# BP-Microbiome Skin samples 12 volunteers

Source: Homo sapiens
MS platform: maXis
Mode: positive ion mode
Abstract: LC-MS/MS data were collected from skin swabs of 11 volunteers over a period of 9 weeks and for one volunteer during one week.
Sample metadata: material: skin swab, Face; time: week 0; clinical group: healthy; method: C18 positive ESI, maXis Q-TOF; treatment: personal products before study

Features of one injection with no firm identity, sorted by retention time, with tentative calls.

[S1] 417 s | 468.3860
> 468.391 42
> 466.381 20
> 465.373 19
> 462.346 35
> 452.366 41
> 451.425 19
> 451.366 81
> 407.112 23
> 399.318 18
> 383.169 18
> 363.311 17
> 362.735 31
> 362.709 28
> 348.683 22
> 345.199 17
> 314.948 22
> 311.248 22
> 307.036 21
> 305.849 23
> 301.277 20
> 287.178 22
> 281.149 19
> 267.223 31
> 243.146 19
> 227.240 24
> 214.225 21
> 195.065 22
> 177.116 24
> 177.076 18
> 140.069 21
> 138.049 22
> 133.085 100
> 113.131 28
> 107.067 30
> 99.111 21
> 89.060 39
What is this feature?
Best ion formula, uncertain: C24H54NO7+. A better scan would help confirm this. Some main peaks are unassigned, so the spectrum may be mixed.

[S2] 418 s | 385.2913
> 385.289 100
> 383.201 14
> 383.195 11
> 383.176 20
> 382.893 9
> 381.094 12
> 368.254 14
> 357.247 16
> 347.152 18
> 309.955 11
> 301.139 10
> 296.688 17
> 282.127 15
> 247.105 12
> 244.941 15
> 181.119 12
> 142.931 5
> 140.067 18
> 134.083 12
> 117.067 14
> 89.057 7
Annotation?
Best ion formula, uncertain: C20H42NaO5+. This ion alone may not settle the call.

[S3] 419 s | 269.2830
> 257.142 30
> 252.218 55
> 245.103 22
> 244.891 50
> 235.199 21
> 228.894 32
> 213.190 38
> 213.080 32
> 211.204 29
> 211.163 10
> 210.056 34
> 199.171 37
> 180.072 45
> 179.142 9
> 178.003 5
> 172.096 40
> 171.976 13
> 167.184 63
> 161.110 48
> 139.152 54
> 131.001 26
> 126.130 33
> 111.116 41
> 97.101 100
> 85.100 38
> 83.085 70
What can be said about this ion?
Best ion formula, uncertain: C18H37O+. Some main peaks are unassigned, so the spectrum may be mixed.

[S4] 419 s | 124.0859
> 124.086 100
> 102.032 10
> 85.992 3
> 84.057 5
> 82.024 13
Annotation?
Best ion formula, uncertain: C6H10N3+. A better scan would help confirm this.

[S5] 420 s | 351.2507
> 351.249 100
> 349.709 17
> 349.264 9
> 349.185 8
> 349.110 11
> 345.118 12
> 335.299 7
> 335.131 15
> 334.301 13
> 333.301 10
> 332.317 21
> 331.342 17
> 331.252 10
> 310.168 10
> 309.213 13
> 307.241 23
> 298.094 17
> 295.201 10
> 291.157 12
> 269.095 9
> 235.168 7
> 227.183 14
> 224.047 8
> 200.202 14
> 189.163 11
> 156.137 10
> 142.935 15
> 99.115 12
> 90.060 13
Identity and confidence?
Composition C19H36NaO4+; not identified further. This ion alone may not settle the call. Some main peaks are unassigned, so the spectrum may be mixed.

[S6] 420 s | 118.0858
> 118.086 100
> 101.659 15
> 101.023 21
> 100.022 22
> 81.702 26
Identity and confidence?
Best ion formula, uncertain: C5H12NO2+. A better scan would help confirm this.

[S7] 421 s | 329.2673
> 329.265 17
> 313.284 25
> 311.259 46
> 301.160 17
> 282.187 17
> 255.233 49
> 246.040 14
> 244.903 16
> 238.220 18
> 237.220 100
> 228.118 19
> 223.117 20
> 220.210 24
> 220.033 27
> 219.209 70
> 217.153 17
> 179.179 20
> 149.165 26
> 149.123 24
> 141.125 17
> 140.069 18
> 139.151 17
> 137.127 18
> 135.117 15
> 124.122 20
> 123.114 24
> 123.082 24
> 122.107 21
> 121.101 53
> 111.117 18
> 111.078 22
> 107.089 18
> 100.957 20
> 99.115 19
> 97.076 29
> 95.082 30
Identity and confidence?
Probably MG 16:1, C19H36O4, as [M+H]+. Some main peaks are unassigned, so the spectrum may be mixed.

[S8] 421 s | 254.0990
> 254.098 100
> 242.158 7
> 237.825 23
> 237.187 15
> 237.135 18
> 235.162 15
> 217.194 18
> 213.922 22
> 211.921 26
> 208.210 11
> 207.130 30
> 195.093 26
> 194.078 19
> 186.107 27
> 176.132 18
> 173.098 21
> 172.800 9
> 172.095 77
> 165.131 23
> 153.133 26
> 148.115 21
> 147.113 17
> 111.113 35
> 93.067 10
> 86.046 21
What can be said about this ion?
Best ion formula, uncertain: C10H17NNaO5+. A better scan would help confirm this. Some main peaks are unassigned, so the spectrum may be mixed.

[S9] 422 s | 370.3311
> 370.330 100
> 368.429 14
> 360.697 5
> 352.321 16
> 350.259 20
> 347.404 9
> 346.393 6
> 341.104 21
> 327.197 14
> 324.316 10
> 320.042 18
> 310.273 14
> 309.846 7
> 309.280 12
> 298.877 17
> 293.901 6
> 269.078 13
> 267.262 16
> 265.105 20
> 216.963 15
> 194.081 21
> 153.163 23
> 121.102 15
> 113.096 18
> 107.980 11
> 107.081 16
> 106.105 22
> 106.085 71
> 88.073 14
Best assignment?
Best ion formula, uncertain: C22H44NO3+. Some main peaks are unassigned, so the spectrum may be mixed.

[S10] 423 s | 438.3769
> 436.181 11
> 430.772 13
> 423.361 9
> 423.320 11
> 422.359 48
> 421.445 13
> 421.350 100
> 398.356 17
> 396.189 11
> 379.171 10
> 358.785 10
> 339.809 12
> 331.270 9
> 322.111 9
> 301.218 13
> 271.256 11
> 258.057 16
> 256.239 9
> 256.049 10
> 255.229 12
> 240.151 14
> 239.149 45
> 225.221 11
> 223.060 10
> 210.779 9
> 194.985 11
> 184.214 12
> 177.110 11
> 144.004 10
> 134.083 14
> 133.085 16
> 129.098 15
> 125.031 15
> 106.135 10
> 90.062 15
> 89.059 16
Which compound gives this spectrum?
Composition C23H52NO6+; not identified further. A better scan would help confirm this.

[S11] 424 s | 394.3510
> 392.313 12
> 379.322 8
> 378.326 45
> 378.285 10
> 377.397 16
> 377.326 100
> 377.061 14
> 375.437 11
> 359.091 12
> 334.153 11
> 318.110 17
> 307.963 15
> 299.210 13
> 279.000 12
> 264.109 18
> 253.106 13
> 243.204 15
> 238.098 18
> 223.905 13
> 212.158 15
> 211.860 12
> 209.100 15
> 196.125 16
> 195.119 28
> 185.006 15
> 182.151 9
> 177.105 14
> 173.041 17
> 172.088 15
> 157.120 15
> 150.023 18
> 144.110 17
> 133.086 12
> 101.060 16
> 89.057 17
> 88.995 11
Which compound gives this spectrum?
Composition C21H48NO5+; not identified further. A better scan would help confirm this. Some main peaks are unassigned, so the spectrum may be mixed.

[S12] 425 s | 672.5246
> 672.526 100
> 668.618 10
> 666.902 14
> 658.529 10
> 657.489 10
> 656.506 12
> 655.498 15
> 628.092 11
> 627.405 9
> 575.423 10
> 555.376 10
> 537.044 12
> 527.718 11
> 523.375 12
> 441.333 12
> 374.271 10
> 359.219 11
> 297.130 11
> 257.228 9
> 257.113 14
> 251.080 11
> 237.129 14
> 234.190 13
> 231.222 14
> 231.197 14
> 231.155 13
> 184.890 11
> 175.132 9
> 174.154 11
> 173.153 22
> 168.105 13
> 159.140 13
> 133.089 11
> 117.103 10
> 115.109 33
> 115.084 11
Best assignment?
Best ion formula, uncertain: C34H74NO11+. This ion alone may not settle the call.

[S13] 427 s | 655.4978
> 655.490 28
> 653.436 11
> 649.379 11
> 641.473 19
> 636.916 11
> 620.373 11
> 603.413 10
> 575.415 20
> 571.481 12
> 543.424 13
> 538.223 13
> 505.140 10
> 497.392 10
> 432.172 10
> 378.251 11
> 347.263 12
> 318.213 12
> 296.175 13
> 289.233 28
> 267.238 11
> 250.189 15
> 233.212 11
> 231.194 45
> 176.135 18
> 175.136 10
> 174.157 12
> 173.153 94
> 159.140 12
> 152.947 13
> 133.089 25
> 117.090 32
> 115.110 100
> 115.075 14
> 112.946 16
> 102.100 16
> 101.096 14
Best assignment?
Best ion formula, uncertain: C34H71O11+. Some main peaks are unassigned, so the spectrum may be mixed.

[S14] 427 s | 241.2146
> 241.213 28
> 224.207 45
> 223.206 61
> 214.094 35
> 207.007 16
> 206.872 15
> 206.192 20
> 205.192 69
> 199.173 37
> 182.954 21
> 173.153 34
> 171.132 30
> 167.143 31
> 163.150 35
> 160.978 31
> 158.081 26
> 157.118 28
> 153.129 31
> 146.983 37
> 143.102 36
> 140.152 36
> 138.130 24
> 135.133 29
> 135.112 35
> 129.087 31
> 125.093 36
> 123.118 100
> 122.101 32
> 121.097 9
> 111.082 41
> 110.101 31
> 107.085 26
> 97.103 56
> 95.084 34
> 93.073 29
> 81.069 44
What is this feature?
Best ion formula, uncertain: C15H29O2+. Some main peaks are unassigned, so the spectrum may be mixed.

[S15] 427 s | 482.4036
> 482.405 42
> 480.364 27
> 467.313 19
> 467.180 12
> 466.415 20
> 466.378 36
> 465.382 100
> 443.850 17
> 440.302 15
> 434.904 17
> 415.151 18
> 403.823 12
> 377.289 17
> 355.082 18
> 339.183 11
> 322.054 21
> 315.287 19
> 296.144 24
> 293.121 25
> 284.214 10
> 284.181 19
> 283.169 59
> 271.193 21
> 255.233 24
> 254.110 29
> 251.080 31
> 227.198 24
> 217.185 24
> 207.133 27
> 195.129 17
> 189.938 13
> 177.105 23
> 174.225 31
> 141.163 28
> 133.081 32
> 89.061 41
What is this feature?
Composition C25H56NO7+; not identified further. A better scan would help confirm this. Some main peaks are unassigned, so the spectrum may be mixed.
